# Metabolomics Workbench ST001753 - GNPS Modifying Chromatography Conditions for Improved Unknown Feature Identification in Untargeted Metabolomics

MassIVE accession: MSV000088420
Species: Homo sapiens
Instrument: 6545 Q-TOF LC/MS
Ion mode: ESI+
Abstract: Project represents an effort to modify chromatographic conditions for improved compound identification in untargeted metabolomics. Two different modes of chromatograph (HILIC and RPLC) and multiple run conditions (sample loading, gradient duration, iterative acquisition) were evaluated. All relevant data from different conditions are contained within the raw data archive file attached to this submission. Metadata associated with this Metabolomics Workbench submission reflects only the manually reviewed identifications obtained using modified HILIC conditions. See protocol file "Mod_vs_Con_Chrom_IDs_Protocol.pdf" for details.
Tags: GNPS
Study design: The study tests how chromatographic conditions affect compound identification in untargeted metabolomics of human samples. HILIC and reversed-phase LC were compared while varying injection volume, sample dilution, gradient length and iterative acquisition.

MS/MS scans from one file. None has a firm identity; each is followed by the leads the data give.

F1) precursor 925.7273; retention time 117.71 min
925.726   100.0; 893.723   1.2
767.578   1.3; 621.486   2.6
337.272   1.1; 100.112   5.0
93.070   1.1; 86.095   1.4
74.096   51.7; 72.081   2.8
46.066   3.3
Fragments with one fitting formula: 100.112 C6H14N+, 74.096 C4H12N+, 72.081 C4H10N+, 46.066 C2H8N+. No formula scored well. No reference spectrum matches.

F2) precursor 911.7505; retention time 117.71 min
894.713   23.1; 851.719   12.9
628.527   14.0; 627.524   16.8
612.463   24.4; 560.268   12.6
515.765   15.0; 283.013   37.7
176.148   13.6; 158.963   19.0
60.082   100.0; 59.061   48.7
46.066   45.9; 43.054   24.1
Fragments with one fitting formula: 59.061 C2H7N2+, 43.054 C3H7+. No formula scored well. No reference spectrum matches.

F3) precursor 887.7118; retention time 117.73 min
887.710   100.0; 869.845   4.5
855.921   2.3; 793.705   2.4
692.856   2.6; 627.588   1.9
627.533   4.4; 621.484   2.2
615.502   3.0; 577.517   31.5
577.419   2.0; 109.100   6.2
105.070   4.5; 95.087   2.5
Fragments with one fitting formula: 109.100 C8H13+, 105.070 C8H9+. No formula scored well. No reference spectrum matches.

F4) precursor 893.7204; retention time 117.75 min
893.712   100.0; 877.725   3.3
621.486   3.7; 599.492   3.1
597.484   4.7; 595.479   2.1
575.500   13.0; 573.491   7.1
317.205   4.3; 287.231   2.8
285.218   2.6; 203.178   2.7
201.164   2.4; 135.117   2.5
Fragments with one fitting formula: 135.117 C10H15+. No formula scored well. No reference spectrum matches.

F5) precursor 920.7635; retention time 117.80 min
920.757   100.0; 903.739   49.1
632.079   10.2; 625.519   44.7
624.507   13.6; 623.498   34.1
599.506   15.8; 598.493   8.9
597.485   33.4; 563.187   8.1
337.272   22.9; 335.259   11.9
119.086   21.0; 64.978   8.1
Neutral losses: NH3 to 903.739. Fragments with one fitting formula: 119.086 C9H11+. No formula scored well. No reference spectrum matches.

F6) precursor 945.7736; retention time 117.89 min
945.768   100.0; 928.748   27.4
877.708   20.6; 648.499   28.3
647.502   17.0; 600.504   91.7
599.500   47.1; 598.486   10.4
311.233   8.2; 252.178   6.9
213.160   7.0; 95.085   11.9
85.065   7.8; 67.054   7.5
Neutral losses: NH3 to 928.748, C5H8 to 877.708. Fragments with one fitting formula: 95.085 C7H11+, 85.065 C5H9O+, 67.054 C5H7+. No formula scored well. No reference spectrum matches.

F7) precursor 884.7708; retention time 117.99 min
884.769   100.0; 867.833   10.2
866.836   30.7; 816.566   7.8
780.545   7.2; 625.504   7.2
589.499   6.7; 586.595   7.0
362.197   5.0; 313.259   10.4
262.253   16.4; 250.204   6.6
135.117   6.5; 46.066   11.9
Tentative composition C56H102NO6+.

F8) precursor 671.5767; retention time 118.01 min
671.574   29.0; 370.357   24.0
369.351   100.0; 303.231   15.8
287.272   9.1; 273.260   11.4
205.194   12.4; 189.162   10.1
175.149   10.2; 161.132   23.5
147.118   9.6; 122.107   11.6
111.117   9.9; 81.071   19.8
Tentatively the lipid CE 20:5 (C47H74O2, [M+H]+). Estimated probability 0.58.
Peaks:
- 111.117 C8H15+
- 161.132 C12H17+
- 205.194 C15H25+
- 287.272 C21H35+
- 303.231 C20H31O2+
- 369.351 C27H45+
- 671.574 C47H75O2+ (precursor)

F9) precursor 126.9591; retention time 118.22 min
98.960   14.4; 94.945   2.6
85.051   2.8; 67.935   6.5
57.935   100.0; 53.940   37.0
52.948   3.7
Reads as inorganic or metal-containing ion. Estimated probability 0.80.

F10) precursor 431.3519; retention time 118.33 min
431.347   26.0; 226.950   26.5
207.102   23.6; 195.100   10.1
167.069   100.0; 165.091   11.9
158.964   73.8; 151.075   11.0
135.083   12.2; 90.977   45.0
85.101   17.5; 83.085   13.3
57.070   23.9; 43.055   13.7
Fragments with one fitting formula: 85.101 C6H13+, 83.085 C6H11+, 57.070 C4H9+, 43.055 C3H7+. No formula scored well. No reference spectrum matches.

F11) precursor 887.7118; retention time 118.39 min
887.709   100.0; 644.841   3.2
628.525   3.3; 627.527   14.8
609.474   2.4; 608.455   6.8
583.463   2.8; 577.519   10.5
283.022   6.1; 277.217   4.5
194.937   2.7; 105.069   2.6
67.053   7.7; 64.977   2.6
Fragments with one fitting formula: 105.069 C8H9+. No formula scored well. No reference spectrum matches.

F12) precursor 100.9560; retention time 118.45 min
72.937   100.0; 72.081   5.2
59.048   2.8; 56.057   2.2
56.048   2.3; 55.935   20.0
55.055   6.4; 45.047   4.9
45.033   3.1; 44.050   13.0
Reads as inorganic or metal-containing ion. Estimated probability 0.80.

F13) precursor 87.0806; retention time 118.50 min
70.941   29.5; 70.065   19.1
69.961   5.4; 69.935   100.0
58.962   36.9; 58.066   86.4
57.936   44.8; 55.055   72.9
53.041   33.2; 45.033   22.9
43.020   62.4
Neutral losses: CH4O to 55.055, C3H6 to 45.033. Fragments with one fitting formula: 55.055 C4H7+, 45.033 C2H5O+. No formula scored well. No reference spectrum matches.

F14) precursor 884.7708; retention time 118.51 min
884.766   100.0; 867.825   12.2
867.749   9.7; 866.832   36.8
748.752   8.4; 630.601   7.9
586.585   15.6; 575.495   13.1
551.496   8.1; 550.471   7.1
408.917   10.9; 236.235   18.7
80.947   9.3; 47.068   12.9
Tentative composition C56H102NO6+.

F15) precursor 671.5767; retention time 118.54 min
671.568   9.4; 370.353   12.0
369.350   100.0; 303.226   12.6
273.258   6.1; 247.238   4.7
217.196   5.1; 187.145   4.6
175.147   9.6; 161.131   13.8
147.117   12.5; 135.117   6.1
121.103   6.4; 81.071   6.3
Tentatively the lipid CE 20:5 (C47H74O2, [M+H]+). Estimated probability 0.53.
Peaks:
- 135.117 C10H15+
- 147.117 C11H15+
- 161.131 C12H17+
- 175.147 C13H19+
- 273.258 C20H33+
- 369.350 C27H45+
- 671.568 C47H75O2+ (precursor)

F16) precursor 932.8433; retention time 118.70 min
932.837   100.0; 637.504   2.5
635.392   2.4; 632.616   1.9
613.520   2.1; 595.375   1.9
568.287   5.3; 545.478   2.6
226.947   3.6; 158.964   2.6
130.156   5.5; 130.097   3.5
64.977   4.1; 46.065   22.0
Fragments with one fitting formula: 130.097 C5H12N3O+, 46.065 C2H8N+. No formula scored well. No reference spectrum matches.

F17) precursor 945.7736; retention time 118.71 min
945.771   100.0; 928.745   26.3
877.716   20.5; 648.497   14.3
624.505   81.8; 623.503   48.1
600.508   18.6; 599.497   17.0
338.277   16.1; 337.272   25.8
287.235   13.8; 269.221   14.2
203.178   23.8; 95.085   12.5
Neutral losses: NH3 to 928.745. Fragments with one fitting formula: 95.085 C7H11+. No formula scored well. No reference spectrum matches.

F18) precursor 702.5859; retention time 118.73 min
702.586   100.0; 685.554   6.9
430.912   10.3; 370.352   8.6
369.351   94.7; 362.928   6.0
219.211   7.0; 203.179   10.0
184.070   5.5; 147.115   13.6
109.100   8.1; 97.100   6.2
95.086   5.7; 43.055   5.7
Fragments with one fitting formula: 97.100 C7H13+, 43.055 C3H7+. No formula scored well. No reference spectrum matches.

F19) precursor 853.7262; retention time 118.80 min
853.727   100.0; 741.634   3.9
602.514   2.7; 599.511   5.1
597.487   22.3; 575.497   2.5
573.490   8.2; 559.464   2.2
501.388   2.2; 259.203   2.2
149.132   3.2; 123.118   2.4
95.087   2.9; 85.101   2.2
Likely formula C55H96O6 ([M+H]+, ion C55H97O6+).

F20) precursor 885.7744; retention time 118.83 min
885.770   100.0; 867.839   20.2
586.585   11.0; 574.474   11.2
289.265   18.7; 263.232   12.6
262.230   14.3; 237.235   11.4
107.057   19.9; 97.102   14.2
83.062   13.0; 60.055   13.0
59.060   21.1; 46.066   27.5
Fragments with one fitting formula: 59.060 C2H7N2+. No formula scored well. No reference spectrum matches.

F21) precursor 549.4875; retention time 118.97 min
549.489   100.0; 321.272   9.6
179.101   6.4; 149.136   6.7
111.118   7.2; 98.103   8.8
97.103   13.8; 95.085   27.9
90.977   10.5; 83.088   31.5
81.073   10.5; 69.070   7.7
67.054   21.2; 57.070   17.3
Ion formula C35H65O4+; adduct and structure open.

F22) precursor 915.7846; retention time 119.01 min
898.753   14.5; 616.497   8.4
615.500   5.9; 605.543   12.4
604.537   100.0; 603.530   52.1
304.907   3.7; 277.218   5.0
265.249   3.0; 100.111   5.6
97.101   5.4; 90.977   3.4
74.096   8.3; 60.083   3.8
Fragments with one fitting formula: 100.111 C6H14N+, 97.101 C7H13+, 74.096 C4H12N+. No formula scored well. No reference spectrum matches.

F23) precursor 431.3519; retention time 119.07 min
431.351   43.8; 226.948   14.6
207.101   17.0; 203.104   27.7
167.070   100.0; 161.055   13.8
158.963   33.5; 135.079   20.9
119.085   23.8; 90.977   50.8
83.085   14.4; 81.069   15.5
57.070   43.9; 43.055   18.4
Tentative composition C28H47O3+.

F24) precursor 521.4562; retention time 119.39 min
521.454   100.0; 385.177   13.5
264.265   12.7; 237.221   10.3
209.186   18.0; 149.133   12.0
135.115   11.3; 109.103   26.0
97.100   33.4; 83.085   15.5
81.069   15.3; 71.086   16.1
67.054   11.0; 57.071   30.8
Tentative composition C33H61O4+.

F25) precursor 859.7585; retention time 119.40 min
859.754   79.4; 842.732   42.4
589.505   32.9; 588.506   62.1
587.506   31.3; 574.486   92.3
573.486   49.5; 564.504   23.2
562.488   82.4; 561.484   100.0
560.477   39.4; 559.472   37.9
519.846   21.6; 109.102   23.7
Neutral losses: NH3 to 842.732. No formula scored well. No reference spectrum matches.

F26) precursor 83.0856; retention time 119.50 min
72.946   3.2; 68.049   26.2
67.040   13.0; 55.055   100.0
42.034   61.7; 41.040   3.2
Tentative composition C6H11+. Possibly formed in the source.

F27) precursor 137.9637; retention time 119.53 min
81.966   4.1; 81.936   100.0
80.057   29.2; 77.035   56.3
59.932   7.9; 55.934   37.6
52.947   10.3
Reads as inorganic or metal-containing ion. Estimated probability 0.80.

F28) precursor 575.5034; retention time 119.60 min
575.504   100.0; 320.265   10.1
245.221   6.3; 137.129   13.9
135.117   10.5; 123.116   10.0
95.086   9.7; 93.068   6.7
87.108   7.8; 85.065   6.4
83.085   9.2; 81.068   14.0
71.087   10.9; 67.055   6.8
Ion formula C37H67O4+; adduct and structure open. This scan alone may not settle the call.

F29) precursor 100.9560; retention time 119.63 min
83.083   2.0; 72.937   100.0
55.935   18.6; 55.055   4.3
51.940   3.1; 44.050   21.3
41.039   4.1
Reads as inorganic or metal-containing ion. Estimated probability 0.80.
